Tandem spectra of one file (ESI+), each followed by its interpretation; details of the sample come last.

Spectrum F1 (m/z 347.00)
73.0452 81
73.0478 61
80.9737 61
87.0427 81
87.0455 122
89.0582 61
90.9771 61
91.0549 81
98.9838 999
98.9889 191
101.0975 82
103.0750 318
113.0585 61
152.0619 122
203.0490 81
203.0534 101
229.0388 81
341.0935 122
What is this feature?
Reads as inorganic or metal-containing ion. A better scan would help confirm this. Eluted at 1.4 min.

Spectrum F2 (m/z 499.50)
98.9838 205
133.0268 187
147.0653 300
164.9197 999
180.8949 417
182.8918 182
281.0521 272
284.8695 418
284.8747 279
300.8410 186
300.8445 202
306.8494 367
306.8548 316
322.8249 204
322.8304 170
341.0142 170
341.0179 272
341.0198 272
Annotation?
Reads as inorganic or metal-containing ion. Eluted at 1.5 min.

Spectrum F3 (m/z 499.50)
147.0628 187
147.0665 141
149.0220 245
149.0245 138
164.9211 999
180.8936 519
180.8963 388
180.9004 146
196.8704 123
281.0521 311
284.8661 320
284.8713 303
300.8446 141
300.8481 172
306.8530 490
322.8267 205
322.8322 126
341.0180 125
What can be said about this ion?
Reads as inorganic or metal-containing ion. Eluted at 1.5 min.

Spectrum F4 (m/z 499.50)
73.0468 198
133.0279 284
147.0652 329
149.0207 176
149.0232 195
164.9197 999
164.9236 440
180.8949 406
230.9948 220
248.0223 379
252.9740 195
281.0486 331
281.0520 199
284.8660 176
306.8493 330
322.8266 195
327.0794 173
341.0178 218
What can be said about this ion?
Reads as inorganic or metal-containing ion. A better scan would help confirm this. Eluted at 1.5 min.

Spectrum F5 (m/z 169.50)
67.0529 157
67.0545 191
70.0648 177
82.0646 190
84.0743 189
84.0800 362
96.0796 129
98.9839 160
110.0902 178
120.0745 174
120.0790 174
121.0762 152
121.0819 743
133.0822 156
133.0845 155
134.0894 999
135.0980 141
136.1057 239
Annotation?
No confident formula. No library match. Eluted at 1.5 min.

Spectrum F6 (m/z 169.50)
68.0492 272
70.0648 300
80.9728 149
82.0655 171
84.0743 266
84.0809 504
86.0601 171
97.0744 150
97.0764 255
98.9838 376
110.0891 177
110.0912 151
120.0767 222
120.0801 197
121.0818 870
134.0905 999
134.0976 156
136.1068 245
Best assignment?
No confident formula. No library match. Eluted at 1.5 min.

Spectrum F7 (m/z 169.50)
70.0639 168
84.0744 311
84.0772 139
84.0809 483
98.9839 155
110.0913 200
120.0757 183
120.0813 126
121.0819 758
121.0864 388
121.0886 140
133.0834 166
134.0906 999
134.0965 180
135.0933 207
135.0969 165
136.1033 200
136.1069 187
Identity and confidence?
No confident formula. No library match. Eluted at 1.5 min.

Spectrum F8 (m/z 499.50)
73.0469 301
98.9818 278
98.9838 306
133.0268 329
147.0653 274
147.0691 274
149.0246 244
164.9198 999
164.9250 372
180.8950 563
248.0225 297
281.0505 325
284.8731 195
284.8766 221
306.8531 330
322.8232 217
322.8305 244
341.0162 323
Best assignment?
Reads as inorganic or metal-containing ion. A better scan would help confirm this. Eluted at 1.5 min.

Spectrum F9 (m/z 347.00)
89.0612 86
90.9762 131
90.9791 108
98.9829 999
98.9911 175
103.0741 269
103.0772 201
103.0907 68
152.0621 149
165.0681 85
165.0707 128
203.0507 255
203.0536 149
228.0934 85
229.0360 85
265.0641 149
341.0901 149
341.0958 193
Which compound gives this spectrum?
Reads as inorganic or metal-containing ion. A better scan would help confirm this. Eluted at 1.4 min.

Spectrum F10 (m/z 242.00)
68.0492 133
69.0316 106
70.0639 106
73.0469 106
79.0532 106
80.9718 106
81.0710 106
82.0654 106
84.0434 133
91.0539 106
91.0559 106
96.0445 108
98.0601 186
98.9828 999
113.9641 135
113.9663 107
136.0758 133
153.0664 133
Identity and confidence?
Reads as inorganic or metal-containing ion. A better scan would help confirm this. Eluted at 1.5 min.

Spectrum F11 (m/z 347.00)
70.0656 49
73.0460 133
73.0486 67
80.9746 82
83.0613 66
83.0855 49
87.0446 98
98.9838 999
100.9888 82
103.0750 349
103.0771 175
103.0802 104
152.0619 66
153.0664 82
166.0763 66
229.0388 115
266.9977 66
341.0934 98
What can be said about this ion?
Low-mass fragments fit 103.0750 C5H11O2+, 87.0446 C4H7O2+. No confident formula. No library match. Eluted at 1.5 min.

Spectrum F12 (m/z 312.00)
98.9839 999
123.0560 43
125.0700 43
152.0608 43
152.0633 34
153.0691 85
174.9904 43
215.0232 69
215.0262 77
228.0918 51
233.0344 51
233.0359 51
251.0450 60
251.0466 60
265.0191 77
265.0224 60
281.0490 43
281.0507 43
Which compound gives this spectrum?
Reads as inorganic or metal-containing ion. A better scan would help confirm this. Eluted at 1.5 min.

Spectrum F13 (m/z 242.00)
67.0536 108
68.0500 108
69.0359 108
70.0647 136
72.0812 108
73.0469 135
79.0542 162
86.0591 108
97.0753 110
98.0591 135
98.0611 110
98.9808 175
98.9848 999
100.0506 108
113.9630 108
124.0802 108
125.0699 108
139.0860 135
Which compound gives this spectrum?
Reads as inorganic or metal-containing ion. A better scan would help confirm this. Eluted at 1.5 min.

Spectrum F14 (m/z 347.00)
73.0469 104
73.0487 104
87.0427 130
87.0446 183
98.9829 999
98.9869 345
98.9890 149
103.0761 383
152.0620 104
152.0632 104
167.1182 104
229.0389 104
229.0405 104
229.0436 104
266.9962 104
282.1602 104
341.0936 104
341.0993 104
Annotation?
No confident formula. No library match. Eluted at 1.5 min.

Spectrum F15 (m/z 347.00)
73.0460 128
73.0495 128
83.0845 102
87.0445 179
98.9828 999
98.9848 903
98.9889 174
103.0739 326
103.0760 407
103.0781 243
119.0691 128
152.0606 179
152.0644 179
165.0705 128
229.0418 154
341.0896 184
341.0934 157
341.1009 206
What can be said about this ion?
Low-mass fragments fit 87.0445 C4H7O2+. No confident formula. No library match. Eluted at 1.5 min.

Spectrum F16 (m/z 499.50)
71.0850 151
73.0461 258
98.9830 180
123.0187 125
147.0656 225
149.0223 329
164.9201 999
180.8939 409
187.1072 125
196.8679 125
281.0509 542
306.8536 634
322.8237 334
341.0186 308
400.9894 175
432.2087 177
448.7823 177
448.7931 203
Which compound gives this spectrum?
Reads as inorganic or metal-containing ion. A better scan would help confirm this. Eluted at 1.4 min.

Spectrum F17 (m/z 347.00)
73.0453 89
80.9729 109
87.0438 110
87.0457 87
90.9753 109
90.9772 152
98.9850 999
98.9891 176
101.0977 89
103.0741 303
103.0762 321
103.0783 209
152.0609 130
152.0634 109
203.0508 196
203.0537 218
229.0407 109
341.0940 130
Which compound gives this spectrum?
Reads as inorganic or metal-containing ion. A better scan would help confirm this. Eluted at 1.4 min.

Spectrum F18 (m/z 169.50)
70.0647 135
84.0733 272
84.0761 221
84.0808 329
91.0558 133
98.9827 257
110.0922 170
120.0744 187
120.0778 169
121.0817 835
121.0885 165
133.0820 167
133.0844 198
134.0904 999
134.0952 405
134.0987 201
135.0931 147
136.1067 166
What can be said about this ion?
No confident formula. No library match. Eluted at 1.5 min.

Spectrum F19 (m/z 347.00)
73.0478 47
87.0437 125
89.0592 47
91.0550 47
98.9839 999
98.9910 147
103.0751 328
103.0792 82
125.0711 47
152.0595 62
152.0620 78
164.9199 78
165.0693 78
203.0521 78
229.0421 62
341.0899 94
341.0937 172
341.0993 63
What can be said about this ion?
Low-mass fragments fit 103.0751 C5H11O2+, 87.0437 C4H7O2+. No confident formula. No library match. Eluted at 1.4 min.

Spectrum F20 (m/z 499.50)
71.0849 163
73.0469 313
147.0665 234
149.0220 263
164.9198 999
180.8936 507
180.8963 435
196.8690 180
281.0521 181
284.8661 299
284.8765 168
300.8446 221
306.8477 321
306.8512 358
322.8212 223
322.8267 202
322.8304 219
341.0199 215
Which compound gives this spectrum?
Reads as inorganic or metal-containing ion. Eluted at 1.5 min.

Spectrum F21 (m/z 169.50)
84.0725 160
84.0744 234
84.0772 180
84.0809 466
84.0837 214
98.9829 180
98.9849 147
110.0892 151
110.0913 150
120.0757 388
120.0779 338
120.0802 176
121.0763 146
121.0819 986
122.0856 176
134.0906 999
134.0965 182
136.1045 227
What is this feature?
No confident formula. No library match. Eluted at 1.5 min.

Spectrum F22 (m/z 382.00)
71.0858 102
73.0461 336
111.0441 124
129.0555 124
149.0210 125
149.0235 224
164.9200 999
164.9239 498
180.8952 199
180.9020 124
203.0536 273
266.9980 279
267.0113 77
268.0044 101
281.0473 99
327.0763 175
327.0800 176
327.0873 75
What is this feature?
Low-mass fragments fit 111.0441 C6H7O2+, 71.0858 C5H11+. No confident formula. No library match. Eluted at 1.4 min.

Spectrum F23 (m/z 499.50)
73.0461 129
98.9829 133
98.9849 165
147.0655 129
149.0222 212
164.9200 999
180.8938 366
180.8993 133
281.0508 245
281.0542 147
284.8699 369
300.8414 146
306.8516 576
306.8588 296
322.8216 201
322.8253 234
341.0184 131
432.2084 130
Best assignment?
Reads as inorganic or metal-containing ion. A better scan would help confirm this. Eluted at 1.4 min.

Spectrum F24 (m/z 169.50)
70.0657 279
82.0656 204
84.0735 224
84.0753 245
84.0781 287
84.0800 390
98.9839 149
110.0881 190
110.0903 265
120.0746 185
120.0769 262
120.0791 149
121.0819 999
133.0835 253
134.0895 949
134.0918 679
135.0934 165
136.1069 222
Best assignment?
No confident formula. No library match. Eluted at 1.5 min.

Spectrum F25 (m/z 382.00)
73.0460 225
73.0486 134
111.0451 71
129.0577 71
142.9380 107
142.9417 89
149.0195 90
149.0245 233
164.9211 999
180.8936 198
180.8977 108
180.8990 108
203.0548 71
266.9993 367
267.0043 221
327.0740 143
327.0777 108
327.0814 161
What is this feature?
No confident formula. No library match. Eluted at 1.5 min.

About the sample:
Organism listed for the study: Water
Method: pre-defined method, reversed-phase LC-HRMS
Material: drinking water passive sampler extract
Keywords: Network
